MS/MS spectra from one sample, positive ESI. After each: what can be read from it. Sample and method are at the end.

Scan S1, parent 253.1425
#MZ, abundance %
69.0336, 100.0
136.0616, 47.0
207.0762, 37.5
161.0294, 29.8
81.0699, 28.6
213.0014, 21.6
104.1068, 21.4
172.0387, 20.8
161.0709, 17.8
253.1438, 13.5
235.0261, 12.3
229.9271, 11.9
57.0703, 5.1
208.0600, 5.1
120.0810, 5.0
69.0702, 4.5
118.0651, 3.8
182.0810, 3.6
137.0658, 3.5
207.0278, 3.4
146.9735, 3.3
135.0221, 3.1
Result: Best ion formula, uncertain: C14H21O4+. The call may need more than this one scan. Retention time: 2.0 min.

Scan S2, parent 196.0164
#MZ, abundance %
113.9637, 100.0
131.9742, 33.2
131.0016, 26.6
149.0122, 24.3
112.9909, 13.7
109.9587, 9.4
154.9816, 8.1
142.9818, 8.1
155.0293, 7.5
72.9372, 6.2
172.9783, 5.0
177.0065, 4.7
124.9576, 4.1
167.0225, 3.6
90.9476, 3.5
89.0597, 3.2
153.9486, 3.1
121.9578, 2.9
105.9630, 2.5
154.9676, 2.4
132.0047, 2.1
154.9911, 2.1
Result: Reads as inorganic or metal-containing ion. Estimated probability 0.80. Retention time: 2.0 min.

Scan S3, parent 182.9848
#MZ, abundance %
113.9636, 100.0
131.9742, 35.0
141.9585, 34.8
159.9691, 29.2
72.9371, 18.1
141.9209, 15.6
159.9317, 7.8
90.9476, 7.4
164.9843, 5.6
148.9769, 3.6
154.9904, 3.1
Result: Reads as inorganic or metal-containing ion. Estimated probability 0.80. Retention time: 2.0 min.

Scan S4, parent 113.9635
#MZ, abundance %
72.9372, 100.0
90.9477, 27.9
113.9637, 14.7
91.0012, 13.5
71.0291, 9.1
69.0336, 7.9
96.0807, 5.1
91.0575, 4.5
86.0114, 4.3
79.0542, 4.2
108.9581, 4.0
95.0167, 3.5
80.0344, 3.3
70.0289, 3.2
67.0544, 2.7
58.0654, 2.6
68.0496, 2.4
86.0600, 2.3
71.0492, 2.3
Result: Probably not a sample metabolite as such: iron adduct ion, FeC2H4NO+. Estimated probability 0.97. Retention time: 2.0 min.

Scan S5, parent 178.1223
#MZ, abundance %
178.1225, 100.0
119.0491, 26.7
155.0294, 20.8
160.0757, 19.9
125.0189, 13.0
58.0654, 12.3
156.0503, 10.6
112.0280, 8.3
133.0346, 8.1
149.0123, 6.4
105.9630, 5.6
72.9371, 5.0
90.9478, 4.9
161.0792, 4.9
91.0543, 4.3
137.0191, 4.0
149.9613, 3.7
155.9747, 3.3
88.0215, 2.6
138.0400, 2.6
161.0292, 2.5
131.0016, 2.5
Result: Best ion formula, uncertain: C11H16NO+. Retention time: 2.0 min.

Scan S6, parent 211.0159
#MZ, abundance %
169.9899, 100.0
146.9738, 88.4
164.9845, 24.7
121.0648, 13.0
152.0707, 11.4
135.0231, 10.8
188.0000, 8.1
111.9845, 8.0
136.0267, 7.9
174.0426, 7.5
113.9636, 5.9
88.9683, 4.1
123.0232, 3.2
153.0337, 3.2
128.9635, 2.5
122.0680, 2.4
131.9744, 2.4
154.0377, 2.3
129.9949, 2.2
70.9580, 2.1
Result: Not annotated. Retention time: 2.1 min.

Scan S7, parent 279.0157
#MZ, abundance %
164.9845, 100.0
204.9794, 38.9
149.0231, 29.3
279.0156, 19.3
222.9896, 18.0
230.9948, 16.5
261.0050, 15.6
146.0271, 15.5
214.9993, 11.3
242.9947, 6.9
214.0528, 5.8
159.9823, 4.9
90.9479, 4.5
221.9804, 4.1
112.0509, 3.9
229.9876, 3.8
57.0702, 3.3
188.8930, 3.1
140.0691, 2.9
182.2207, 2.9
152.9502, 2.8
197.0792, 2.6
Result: Neutral losses: H2O to 261.0050. Candidate ion formulas, none certain: C11H8N2O5P+, score 0.09. Retention time: 2.1 min.

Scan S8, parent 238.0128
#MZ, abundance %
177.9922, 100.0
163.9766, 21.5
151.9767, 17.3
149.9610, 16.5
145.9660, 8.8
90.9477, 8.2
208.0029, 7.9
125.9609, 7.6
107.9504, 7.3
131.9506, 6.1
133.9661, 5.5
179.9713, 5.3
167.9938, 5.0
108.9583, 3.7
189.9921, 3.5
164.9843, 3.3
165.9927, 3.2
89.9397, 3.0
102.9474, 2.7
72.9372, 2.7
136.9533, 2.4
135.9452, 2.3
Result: Reads as inorganic or metal-containing ion. Estimated probability 0.80. Retention time: 2.1 min.

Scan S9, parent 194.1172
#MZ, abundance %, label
194.1175, 100.0, precursor
135.0440, 29.7, C8H7O2+ (C3H9N lost)
58.0654, 11.4, C3H8N+
164.9845, 10.1, 
109.9587, 5.9, 
149.0122, 5.6, 
107.9597, 5.0, 
131.0015, 4.3, 
111.9685, 3.4, 
108.9609, 3.1, 
165.9871, 2.4, 
153.9483, 2.1, 
112.9908, 2.1, 
148.9899, 1.9, 
151.9499, 1.7, 
177.0071, 1.4, 
129.9789, 1.4, 
171.9590, 1.3, 
167.0228, 1.1, 
152.9513, 1.0, 
169.9598, 1.0, 
170.9612, 0.9, 
Result: Best ion formula, uncertain: C11H16NO2+. Estimated probability 0.64. Retention time: 2.1 min.
Possible structures for C11H16NO2 [M]+ (probability): (4-carboxyphenyl)methyl-trimethylazanium, C[N+](C)(C)Cc1ccc(C(=O)O)cc1, p=0.30 | (3-carboxyphenyl)methyl-trimethylazanium, C[N+](C)(C)Cc1cccc(C(=O)O)c1, p=0.20 | other, p=0.50

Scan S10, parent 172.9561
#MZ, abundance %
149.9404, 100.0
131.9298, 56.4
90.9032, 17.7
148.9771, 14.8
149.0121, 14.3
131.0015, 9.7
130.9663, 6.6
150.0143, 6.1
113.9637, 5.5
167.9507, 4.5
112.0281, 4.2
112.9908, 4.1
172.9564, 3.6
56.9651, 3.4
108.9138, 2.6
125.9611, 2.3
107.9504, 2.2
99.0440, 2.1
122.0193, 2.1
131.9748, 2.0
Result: Reads as inorganic or metal-containing ion. Estimated probability 0.80. Retention time: 2.1 min.

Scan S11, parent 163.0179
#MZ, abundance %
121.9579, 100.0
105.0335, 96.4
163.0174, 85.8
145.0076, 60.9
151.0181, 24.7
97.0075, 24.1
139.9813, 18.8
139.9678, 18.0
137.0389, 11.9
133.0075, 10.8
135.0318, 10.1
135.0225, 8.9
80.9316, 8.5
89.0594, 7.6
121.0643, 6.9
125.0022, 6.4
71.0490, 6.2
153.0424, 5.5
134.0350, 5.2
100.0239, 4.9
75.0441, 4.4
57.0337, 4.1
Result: Neutral losses: H2O to 145.0076, CH2O to 133.0075. Low-mass fragments fit 71.0490 C4H7O+. Retention time: 2.1 min.

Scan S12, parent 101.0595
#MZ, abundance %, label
55.0546, 100.0, C4H7+ (CH2O2 lost)
59.0494, 29.3, C3H7O+ (C2H2O lost)
101.0597, 27.6, precursor
60.0446, 15.9, 
83.0491, 14.8, C5H7O+ (H2O lost)
83.0855, 2.1, 
56.9651, 2.1, 
53.0389, 2.0, 
57.0338, 2.0, 
Result: [M+H]+ of C5H8O2; best candidate, uncertain: 5-valerolactone, O=C1CCCCO1. Class: Lactones. Estimated probability 0.63. Retention time: 2.1 min.
Possible structures for C5H8O2 [M+H]+ (probability): 5-valerolactone, O=C1CCCCO1, p=0.63 | Gamma-Valerolactone, CC1CCC(=O)O1, p=0.05 | other, p=0.32

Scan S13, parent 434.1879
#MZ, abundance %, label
434.1891, 100.0, precursor
169.0969, 48.2, C8H13N2O2+
201.0692, 32.1, 
323.1569, 30.9, C12H27N4O2S2+
72.0809, 17.7, C4H10N+
416.1778, 17.6, C17H30N5O3S2+ (H2O lost)
392.1782, 16.0, C15H30N5O3S2+ (C2H2O lost)
257.1964, 14.4, C12H25N4O2+
289.1692, 6.4, C12H25N4O2S+
240.1708, 5.8, C12H22N3O2+
70.0651, 5.3, C4H8N+
235.0556, 5.1, 
268.1979, 4.6, C9H26N5O4+
272.1406, 4.1, 
306.1293, 4.1, 
136.0621, 4.0, C5H6N5+
94.9345, 3.6, 
231.9469, 3.6, 
76.8771, 3.5, 
104.0991, 3.5, 
Result: Likely formula C17H31N5O4S2 ([M+H]+, ion C17H32N5O4S2+). A better scan would help confirm this. Estimated probability 0.74. Retention time: 2.1 min.

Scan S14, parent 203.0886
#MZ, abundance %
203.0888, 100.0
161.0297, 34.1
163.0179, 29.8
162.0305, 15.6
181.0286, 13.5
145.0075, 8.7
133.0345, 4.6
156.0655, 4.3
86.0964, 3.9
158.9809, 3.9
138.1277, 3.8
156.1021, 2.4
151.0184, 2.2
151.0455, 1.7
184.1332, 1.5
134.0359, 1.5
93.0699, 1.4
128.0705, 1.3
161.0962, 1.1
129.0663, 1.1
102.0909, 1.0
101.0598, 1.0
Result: Low-mass fragments fit 156.0655 C7H10NO3+. Retention time: 2.1 min.

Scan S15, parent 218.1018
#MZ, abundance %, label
72.0808, 100.0, C4H10N+
149.0121, 49.8, 
200.0916, 41.1, C9H14NO4+ (H2O lost)
177.0070, 35.9, 
131.0016, 17.8, 
156.0654, 14.6, C7H10NO3+ (C2H6O2 lost)
167.0227, 11.6, 
144.0655, 9.8, C6H10NO3+ (C3H6O2 lost)
73.0841, 8.4, 
98.0600, 7.7, C5H8NO+
115.0867, 7.6, 
81.0005, 7.0, 
128.0705, 6.5, C6H10NO2+ (C3H6O3 lost)
195.0175, 5.8, 
55.0546, 4.7, C4H7+
218.1019, 4.6, precursor
138.1279, 4.6, 
118.0861, 4.2, C5H12NO2+
182.0813, 4.1, C9H12NO3+ (2 H2O lost)
154.0862, 4.0, C8H12NO2+ (CH2O2 + H2O lost)
172.0967, 2.3, 
56.9650, 2.0, 
Result: Likely formula C9H15NO5 ([M+H]+, ion C9H16NO5+). Estimated probability 0.83. Retention time: 2.1 min.

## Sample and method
Source: Pan troglodytes
Mass spectrometer: Q Exactive
Sample: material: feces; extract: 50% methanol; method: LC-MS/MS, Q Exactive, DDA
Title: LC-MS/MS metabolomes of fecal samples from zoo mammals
Keywords: Feces
Accession: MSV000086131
